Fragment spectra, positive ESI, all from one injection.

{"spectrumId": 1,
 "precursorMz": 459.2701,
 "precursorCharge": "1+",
 "peakList": {"154.122": [1000, "C9H16NO+"],"416.264": [667, "C21H38NO7+"],"87.044": [513, "C4H7O2+"],"125.096": [324, "C8H13O+"],"89.060": [293, "C4H9O2+"],"261.042": 191,"109.101": [186, "C8H13+"],"97.101": [179, "C7H13+"],"133.086": [174, "C6H13O3+"],"441.257": 169,"189.112": [151, "C9H17O4+"],"137.096": [143, "C9H13O+"],"99.044": [141, "C5H7O2+"],"227.127": [141, "C12H19O4+"],"59.049": [132, "C3H7O+"],"441.119": 131,"398.253": [128, "C21H36NO6+"],"245.138": [119, "C12H21O5+"]}}
Interpretation: Ion C22H39N2O8+, likely [M+H]+ of C22H38N2O8; structure open. Estimated probability 0.89. Retention 261 s.

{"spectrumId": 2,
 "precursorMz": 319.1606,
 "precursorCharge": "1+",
 "peakList": {"319.160": [1000, "C12H23N4O6+ (precursor)"],"91.054": [215, "C7H7+"],"226.216": 123,"199.169": 87,"58.065": [79, "C3H8N+"],"227.219": 28,"118.086": [23, "C5H12NO2+"],"92.057": 19,"200.172": 16,"95.085": [12, "C7H11+"],"81.070": [11, "C6H9+"],"109.101": [9, "C8H13+"],"107.085": 8,"109.065": 8,"133.101": 8,"123.080": 8,"93.070": 8,"121.101": 8}}
Interpretation: Tentative composition C12H23N4O6+. The call may need more than this one scan. Estimated probability 0.63. Retention 289 s.
Chance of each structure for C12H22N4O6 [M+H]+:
  Gln-Thr-Ala, CC(NC(=O)C(NC(=O)C(N)CCC(N)=O)C(C)O)C(=O)O (24%)
  not listed (76%)

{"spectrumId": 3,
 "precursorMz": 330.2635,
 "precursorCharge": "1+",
 "peakList": {"270.243": [1000, "C16H32NO2+"],"87.044": [253, "C4H7O2+"],"148.097": [225, "C6H14NO3+"],"130.086": [132, "C6H12NO2+"],"88.076": [118, "C4H10NO+"],"227.200": [102, "C14H27O2+"],"271.246": 102,"330.264": [56, "C18H36NO4+ (precursor)"],"312.254": 36,"95.085": 31}}
Interpretation: [M+H]+ of C18H35NO4; a weak lead is 2-[dodecanoyl(2-hydroxyethyl)amino]ethyl acetate, CCCCCCCCCCCC(=O)N(CCO)CCOC(C)=O or something close to it. Class: Fatty Acyls. Estimated probability 0.53. Retention 385 s.
Chance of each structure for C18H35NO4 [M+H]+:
  2-[dodecanoyl(2-hydroxyethyl)amino]ethyl acetate, CCCCCCCCCCCC(=O)N(CCO)CCOC(C)=O (53%)
  not listed (47%)

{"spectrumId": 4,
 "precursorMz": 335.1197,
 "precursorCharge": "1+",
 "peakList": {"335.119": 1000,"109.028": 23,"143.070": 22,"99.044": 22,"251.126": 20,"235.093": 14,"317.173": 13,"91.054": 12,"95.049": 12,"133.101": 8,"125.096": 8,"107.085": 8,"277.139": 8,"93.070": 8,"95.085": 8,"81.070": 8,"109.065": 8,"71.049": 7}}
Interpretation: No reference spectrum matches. Formula candidates: C11H19N4O8+ (score 0.49, explains 78%). Fragments with one fitting formula: 143.070 C7H11O3+, 133.101 C10H13+, 125.096 C8H13O+, 109.065 C7H9O+, 109.028 C6H5O2+, 107.085 C8H11+, 99.044 C5H7O2+, 95.085 C7H11+, 95.049 C6H7O+, 93.070 C7H9+, 91.054 C7H7+, 81.070 C6H9+, 71.049 C4H7O+. Often a marker: 91.054 (benzyl or tropylium); isomers are possible. Retention 226 s.

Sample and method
Source given for the study: built environment
Instrument: Q Exactive
Run details: extract: 50% ethanol; material: metal surface swab; setting: teaching building; method: C18 positive ESI Q Exactive Plus; surface location: door_handle_labOrOffice
Title: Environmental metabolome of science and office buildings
